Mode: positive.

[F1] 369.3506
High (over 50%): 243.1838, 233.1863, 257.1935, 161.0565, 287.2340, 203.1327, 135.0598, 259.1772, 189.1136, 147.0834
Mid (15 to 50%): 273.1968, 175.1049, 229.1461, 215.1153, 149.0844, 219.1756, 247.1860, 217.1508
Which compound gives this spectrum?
Ion formula C27H45+; adduct and structure open. This scan alone may not settle the call. Some main peaks are unassigned, so the spectrum may be mixed. Eluted at 25.3 min.

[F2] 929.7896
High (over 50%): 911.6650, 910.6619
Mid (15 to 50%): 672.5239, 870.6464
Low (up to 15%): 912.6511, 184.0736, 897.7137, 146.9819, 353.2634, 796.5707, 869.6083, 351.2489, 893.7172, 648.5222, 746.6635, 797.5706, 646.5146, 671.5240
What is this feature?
Tentative composition C57H105N2O7+. Another ion of the same compound would help confirm this. Eluted at 25.3 min.

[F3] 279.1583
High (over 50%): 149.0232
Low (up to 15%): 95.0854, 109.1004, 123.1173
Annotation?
[M+H]+ of C16H22O4; a weak lead is Dibutyl phthalate, CCCCOC(=O)c1ccccc1C(=O)OCCCC or something close to it. Likely class: Benzene and substituted derivatives. Confidence 0.52. Eluted at 25.4 min.
Structure candidates for C16H22O4 [M+H]+, most likely first: 52% Dibutyl phthalate, CCCCOC(=O)c1ccccc1C(=O)OCCCC; 7% Diisobutyl phthalate, CC(C)COC(=O)c1ccccc1C(=O)OCC(C)C; 5% MEHP, CCCCC(CC)COC(=O)c1ccccc1C(=O)O; 36% other
Peaks: 95.0854 C7H11+ (loss of C9H12O4); 109.1004 C8H13+ (loss of C8H10O4); 149.0232 C8H5O3+ (loss of C8H18O)

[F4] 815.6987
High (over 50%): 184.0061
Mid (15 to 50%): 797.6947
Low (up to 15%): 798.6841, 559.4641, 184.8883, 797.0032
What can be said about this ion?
Tentative composition C47H96N2O6P+. This scan alone may not settle the call. Eluted at 25.4 min.

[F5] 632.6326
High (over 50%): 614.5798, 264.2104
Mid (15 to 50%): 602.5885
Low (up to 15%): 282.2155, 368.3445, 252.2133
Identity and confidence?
Ion formula C42H82NO2+; adduct and structure open. This scan alone may not settle the call. Some main peaks are unassigned, so the spectrum may be mixed. Eluted at 25.4 min.

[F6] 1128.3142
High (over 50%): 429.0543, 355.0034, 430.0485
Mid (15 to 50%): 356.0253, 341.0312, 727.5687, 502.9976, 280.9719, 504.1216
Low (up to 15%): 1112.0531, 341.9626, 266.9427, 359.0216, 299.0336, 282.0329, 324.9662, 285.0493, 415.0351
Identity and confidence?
Likely siloxane background ion. This scan alone may not settle the call. Confidence 0.93. Eluted at 25.5 min.

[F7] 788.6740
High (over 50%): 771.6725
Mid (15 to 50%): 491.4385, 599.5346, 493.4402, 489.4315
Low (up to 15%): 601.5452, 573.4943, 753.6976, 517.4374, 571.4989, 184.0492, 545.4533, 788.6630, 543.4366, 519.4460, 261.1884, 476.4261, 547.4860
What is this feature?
Tentative composition C49H90NO6+. This scan alone may not settle the call. Eluted at 25.6 min.

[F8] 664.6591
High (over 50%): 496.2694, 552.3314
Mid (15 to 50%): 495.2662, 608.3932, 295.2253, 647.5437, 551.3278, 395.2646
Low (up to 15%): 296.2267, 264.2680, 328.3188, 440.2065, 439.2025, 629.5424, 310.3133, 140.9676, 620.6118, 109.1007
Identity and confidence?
Tentative composition C43H86NO3+. Some main peaks are unassigned, so the spectrum may be mixed. Eluted at 25.7 min.

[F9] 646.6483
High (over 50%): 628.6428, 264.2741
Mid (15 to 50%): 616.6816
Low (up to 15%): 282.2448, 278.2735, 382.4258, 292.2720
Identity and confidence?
Ion formula C43H84NO2+; adduct and structure open. This scan alone may not settle the call. Eluted at 25.7 min.

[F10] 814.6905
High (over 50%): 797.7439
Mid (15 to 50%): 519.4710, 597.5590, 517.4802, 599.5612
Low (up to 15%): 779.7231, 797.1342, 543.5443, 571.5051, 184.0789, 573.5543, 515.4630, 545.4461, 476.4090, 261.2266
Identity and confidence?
Tentative composition C51H92NO6+. Some main peaks are unassigned, so the spectrum may be mixed. Eluted at 25.7 min.

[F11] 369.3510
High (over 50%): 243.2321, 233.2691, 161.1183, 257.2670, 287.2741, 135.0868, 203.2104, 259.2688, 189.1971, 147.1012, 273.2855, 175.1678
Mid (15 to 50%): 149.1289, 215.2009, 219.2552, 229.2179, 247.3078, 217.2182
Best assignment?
Ion formula C27H45+; adduct and structure open. This scan alone may not settle the call. Some main peaks are unassigned, so the spectrum may be mixed. Eluted at 25.7 min.

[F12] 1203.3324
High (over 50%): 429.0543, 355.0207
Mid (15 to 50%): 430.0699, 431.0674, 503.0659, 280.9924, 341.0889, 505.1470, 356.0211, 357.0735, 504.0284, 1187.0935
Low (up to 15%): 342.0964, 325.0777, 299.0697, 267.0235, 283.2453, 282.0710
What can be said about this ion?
Likely siloxane background ion. This scan alone may not settle the call. Confidence 0.93. Eluted at 25.8 min.

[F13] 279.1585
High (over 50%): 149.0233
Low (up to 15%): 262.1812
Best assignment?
C16H23O4+; most likely C16H22O4 as [M+H]+. No structure assigned. Likely class: Benzene and substituted derivatives. Confidence 0.77. Eluted at 25.9 min.
Structure candidates for C16H22O4 [M+H]+, most likely first: 30% Dibutyl phthalate, CCCCOC(=O)c1ccccc1C(=O)OCCCC; 8% Diisobutyl phthalate, CC(C)COC(=O)c1ccccc1C(=O)OCC(C)C; 6% Octyl hydrogen phthalate, CCCCCCCCOC(=O)c1ccccc1C(=O)O; 56% other
Peaks: 149.0233 C8H5O3+ (loss of C8H18O)

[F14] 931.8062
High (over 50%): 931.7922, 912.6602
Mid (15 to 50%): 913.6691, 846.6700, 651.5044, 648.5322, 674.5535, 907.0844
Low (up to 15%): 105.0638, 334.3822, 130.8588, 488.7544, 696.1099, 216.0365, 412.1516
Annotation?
Tentative composition C57H107N2O7+. Another ion of the same compound would help confirm this. Eluted at 25.9 min.

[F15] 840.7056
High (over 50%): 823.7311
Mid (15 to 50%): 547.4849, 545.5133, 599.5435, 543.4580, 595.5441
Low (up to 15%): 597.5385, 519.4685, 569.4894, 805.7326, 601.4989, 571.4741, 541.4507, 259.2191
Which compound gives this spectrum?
Tentative composition C53H94NO6+. Eluted at 25.9 min.

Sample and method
Mass spectrometer: LTQ Velos ETD
Study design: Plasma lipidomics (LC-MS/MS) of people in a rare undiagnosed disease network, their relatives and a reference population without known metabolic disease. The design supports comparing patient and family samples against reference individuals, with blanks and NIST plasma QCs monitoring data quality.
Run type: pooled QC
Method: LC-MS/MS lipidomics positive mode
Title: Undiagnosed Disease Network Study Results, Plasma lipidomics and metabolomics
